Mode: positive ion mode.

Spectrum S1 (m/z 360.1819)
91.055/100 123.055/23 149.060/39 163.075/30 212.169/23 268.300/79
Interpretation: Best ion formula, uncertain: C20H26NO5+. This scan alone may not settle the call. RT 6.5 min.
Peaks:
- 91.055: C7H7+
- 149.060: C9H9O2+
- 163.075: C10H11O2+

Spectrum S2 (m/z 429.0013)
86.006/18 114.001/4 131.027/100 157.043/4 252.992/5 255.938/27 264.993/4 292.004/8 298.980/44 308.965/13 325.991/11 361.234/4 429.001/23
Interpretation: Ranked ion formulas (unconfirmed): C18H14BrN4O2S+ (85% of fragment height). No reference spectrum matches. RT 6.5 min.

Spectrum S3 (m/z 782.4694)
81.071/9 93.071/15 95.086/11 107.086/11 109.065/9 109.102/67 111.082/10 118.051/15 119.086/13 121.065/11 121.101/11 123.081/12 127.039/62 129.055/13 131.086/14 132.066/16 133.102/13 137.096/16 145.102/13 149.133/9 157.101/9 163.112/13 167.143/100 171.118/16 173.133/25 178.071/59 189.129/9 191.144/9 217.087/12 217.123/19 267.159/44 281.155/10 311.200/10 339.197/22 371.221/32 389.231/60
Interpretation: Best ion formula, uncertain: C41H68NO13+. RT 6.4 min.
Peaks:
- 81.071: C6H9+
- 93.071: C7H9+
- 95.086: C7H11+
- 107.086: C8H11+
- 109.065: C7H9O+
- 109.102: C8H13+
- 111.082: C7H11O+
- 119.086: C9H11+
- 121.065: C8H9O+
- 121.101: C9H13+
- 123.081: C8H11O+
- 127.039: C6H7O3+
- 129.055: C6H9O3+
- 131.086: C10H11+
- 133.102: C10H13+
- 137.096: C9H13O+
- 145.102: C11H13+
- 149.133: C11H17+
- 157.101: C12H13+
- 163.112: C11H15O+
- 167.143: C11H19O+
- 171.118: C13H15+
- 173.133: C13H17+
- 178.071: C6H12NO5+
- 191.144: C13H19O+
- 217.087: C13H13O3+
- 217.123: C14H17O2+
- 267.159: C15H23O4+
- 281.155: C19H21O2+
- 311.200: C21H27O2+
- 339.197: C22H27O3+
- 371.221: C23H31O4+
- 389.231: C23H33O5+

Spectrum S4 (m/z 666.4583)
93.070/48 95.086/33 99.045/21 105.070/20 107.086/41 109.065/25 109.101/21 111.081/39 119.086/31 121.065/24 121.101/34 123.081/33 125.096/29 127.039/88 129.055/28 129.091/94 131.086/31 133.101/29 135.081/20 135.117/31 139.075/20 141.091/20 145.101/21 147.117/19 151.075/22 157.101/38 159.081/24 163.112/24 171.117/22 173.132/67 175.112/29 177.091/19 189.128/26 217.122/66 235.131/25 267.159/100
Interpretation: Likely formula C37H60O9 ([M+NH4]+, ion C37H64NO9+). RT 6.7 min.
Peaks:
- 93.070: C7H9+
- 95.086: C7H11+
- 99.045: C5H7O2+
- 105.070: C8H9+
- 107.086: C8H11+
- 109.065: C7H9O+
- 109.101: C8H13+
- 111.081: C7H11O+
- 119.086: C9H11+
- 121.065: C8H9O+
- 121.101: C9H13+
- 123.081: C8H11O+
- 125.096: C8H13O+
- 127.039: C6H7O3+
- 129.055: C6H9O3+
- 129.091: C7H13O2+
- 131.086: C10H11+
- 133.101: C10H13+
- 135.081: C9H11O+
- 135.117: C10H15+
- 139.075: C8H11O2+
- 141.091: C8H13O2+
- 145.101: C11H13+
- 147.117: C11H15+
- 151.075: C9H11O2+
- 157.101: C12H13+
- 159.081: C11H11O+
- 163.112: C11H15O+
- 171.117: C13H15+
- 173.132: C13H17+
- 175.112: C12H15O+
- 177.091: C11H13O2+
- 189.128: C13H17O+
- 217.122: C14H17O2+
- 267.159: C15H23O4+

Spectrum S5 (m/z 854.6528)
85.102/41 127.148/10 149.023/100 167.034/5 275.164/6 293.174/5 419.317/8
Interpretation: Best ion formula, uncertain: C52H88NO8+. Another ion of the same compound would help confirm this. RT 6.7 min.
Peaks:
- 85.102: C6H13+
- 127.148: C9H19+
- 149.023: C8H5O3+
- 167.034: C8H7O4+
- 275.164: C17H23O3+
- 293.174: C17H25O4+
- 419.317: C26H43O4+

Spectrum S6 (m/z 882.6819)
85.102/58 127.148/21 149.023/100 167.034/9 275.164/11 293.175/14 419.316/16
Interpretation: By mass alone: 127.148 C9H19+, 85.102 C6H13+. No confident formula. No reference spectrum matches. RT 6.3 min.

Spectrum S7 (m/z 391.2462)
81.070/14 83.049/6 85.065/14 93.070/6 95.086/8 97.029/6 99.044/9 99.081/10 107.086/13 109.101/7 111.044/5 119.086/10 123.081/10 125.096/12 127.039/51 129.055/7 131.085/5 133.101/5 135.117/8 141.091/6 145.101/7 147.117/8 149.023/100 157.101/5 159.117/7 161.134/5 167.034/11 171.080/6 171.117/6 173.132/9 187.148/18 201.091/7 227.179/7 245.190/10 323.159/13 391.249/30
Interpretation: By mass alone: 173.132 C13H17+, 171.117 C13H15+, 159.117 C12H15+, 157.101 C12H13+, 147.117 C11H15+, 145.101 C11H13+, 141.091 C8H13O2+, 135.117 C10H15+, 133.101 C10H13+, 131.085 C10H11+, 129.055 C6H9O3+, 127.039 C6H7O3+, 123.081 C8H11O+, 119.086 C9H11+, 109.101 C8H13+, 107.086 C8H11+, 99.081 C6H11O+, 99.044 C5H7O2+, 97.029 C5H5O2+, 95.086 C7H11+, 93.070 C7H9+, 85.065 C5H9O+, 83.049 C5H7O+, 81.070 C6H9+. Ranked ion formulas (unconfirmed): C23H35O5+ (95% of fragment height). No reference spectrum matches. RT 6.6 min.

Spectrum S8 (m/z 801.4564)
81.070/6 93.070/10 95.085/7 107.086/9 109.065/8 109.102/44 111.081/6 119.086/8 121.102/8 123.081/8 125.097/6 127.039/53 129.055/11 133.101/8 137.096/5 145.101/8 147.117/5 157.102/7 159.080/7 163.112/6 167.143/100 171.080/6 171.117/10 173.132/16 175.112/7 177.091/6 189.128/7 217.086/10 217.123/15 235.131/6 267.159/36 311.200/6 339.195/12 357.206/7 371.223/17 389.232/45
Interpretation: By mass alone: 173.132 C13H17+, 171.117 C13H15+, 157.102 C12H13+, 147.117 C11H15+, 145.101 C11H13+, 133.101 C10H13+, 129.055 C6H9O3+, 127.039 C6H7O3+, 125.097 C8H13O+, 123.081 C8H11O+, 121.102 C9H13+, 119.086 C9H11+, 111.081 C7H11O+, 109.102 C8H13+, 109.065 C7H9O+, 107.086 C8H11+, 95.085 C7H11+, 93.070 C7H9+, 81.070 C6H9+. No confident formula. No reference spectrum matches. RT 6.7 min.

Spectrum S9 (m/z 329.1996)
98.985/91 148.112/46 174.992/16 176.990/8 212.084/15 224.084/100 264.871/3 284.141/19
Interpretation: Losses from the precursor: C2H7N to 284.141. By mass alone: 148.112 C10H14N+. No confident formula. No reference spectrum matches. RT 6.6 min.

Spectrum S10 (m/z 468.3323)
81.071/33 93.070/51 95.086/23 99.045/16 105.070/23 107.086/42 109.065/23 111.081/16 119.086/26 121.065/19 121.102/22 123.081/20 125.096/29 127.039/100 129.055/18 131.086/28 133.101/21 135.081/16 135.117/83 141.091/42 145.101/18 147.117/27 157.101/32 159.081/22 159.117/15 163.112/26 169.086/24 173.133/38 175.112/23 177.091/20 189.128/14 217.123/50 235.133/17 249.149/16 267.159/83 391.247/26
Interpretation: Best ion formula, uncertain: C26H46NO6+. RT 6.5 min.
Peaks:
- 81.071: C6H9+
- 93.070: C7H9+
- 95.086: C7H11+
- 99.045: C5H7O2+
- 105.070: C8H9+
- 107.086: C8H11+
- 109.065: C7H9O+
- 111.081: C7H11O+
- 119.086: C9H11+
- 121.065: C8H9O+
- 121.102: C9H13+
- 123.081: C8H11O+
- 125.096: C8H13O+
- 127.039: C6H7O3+
- 129.055: C6H9O3+
- 131.086: C10H11+
- 133.101: C10H13+
- 135.081: C9H11O+
- 135.117: C10H15+
- 141.091: C8H13O2+
- 145.101: C11H13+
- 147.117: C11H15+
- 157.101: C12H13+
- 159.081: C11H11O+
- 159.117: C12H15+
- 163.112: C11H15O+
- 169.086: C9H13O3+
- 173.133: C13H17+
- 175.112: C12H15O+
- 177.091: C11H13O2+
- 189.128: C13H17O+
- 217.123: C14H17O2+
- 235.133: C14H19O3+
- 249.149: C15H21O3+
- 267.159: C15H23O4+
- 391.247: C23H35O5+

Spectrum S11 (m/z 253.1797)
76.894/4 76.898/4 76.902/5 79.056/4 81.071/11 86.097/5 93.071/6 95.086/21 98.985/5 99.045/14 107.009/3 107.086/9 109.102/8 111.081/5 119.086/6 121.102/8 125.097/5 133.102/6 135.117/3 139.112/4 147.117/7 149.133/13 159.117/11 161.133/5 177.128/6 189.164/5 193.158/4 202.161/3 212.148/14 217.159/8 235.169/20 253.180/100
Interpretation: Losses from the precursor: H2O to 235.169, 2 H2O to 217.159, C2H4O2 to 193.158, CH2O2 + H2O to 189.164. By mass alone: 161.133 C12H17+, 149.133 C11H17+, 147.117 C11H15+, 139.112 C9H15O+, 135.117 C10H15+, 133.102 C10H13+, 125.097 C8H13O+, 121.102 C9H13+, 119.086 C9H11+, 111.081 C7H11O+, 109.102 C8H13+, 107.086 C8H11+, 99.045 C5H7O2+, 95.086 C7H11+, 93.071 C7H9+, 86.097 C5H12N+, 81.071 C6H9+. No confident formula. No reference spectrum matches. RT 6.4 min.

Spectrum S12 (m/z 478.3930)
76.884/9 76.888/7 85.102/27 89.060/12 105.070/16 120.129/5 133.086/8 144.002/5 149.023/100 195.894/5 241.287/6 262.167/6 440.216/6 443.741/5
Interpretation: By mass alone: 105.070 C8H9+, 89.060 C4H9O2+, 85.102 C6H13+. Ranked ion formulas (unconfirmed): C26H56NO4S+ (53% of fragment height). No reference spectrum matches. RT 6.7 min.

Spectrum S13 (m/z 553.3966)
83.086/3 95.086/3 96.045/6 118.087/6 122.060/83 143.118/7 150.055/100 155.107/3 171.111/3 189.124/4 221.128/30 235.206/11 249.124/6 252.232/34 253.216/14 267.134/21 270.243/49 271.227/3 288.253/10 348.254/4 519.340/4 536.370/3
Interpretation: By mass alone: 143.118 C7H15N2O+, 122.060 C7H8NO+, 118.087 C5H12NO2+, 96.045 C5H6NO+. Ranked ion formulas (unconfirmed): C27H58N2O7P+ (97% of fragment height). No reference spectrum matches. RT 6.4 min.

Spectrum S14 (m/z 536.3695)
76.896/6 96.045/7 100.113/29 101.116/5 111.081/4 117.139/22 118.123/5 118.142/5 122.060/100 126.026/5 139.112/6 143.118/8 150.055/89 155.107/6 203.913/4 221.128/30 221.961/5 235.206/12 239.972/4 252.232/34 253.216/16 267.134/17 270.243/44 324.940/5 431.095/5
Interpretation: By mass alone: 155.107 C9H15O2+, 143.118 C7H15N2O+, 139.112 C9H15O+, 122.060 C7H8NO+, 117.139 C6H17N2+, 100.113 C6H14N+, 96.045 C5H6NO+. No confident formula. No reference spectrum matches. RT 6.5 min.

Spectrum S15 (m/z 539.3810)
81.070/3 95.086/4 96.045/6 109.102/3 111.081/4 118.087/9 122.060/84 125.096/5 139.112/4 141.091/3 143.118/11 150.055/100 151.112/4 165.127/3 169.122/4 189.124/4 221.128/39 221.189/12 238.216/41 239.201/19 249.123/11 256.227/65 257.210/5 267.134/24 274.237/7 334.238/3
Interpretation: By mass alone: 122.060 C7H8NO+, 118.087 C5H12NO2+, 96.045 C5H6NO+. Ranked ion formulas (unconfirmed): C26H56N2O7P+ (100% of fragment height). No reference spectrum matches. RT 6.4 min.

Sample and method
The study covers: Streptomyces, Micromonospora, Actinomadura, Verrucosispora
MS platform: Q Exactive
This injection: method: Q Exactive, C18, positive mode; material: bacterial culture crude extract; time: 7 days; medium: medium A1; strain: PTE-052; extract: ethyl acetate
Dataset: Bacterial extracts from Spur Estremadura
